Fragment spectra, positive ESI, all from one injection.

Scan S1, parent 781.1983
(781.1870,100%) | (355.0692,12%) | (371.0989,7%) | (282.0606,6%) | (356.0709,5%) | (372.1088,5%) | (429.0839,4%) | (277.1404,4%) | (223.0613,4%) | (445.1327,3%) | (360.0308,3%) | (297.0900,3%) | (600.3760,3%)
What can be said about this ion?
Reads as siloxane background ion. This scan alone may not settle the call. Retention 638 s.

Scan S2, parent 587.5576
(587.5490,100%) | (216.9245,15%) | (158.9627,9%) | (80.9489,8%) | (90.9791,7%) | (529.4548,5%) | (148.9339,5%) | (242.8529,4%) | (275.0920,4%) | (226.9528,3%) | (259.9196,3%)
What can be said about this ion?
Reads as inorganic or metal-containing ion. This scan alone may not settle the call. Retention 673 s.

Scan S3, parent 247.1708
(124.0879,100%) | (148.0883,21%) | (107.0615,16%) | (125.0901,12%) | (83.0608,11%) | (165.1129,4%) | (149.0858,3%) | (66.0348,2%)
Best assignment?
Best ion formula, uncertain: C16H23O2+. Retention 692 s.

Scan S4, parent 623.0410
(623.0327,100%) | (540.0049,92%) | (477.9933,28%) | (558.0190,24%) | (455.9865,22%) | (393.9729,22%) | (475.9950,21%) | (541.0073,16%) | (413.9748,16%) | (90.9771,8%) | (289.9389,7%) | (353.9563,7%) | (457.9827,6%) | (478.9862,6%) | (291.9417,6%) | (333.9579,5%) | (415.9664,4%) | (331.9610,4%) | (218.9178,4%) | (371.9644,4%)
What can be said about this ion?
Reads as inorganic or metal-containing ion. This scan alone may not settle the call. Retention 701 s.

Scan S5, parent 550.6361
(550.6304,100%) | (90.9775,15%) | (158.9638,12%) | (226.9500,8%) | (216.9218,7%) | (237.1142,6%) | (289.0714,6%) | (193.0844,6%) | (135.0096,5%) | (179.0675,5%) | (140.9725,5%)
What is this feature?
Reads as inorganic or metal-containing ion. This scan alone may not settle the call. Retention 729 s.

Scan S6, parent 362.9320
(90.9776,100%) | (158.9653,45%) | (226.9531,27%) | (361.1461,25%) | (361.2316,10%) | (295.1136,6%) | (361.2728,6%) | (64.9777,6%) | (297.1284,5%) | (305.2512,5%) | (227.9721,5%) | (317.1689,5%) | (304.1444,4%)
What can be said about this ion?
Reads as inorganic or metal-containing ion. Retention 762 s.

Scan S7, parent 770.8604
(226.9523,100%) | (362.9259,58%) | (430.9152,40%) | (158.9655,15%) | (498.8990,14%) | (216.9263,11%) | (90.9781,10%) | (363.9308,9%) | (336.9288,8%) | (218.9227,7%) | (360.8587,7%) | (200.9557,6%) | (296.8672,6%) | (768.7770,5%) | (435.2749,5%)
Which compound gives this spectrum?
Likely salt cluster ion: C11H7O18F6Na10+. This scan alone may not settle the call. Retention 786 s.

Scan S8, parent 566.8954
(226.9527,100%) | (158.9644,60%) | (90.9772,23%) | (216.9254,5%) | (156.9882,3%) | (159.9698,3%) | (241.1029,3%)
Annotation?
Reads as inorganic or metal-containing ion. Retention 787 s.

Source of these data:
Sample origin: Homo sapiens
Instrument: maXis
Preparation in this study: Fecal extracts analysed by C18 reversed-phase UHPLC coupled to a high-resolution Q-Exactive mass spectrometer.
Clinical group: Crohn's disease
Material: feces
Title: IBD Severity Part 2 Human Samples
Accession: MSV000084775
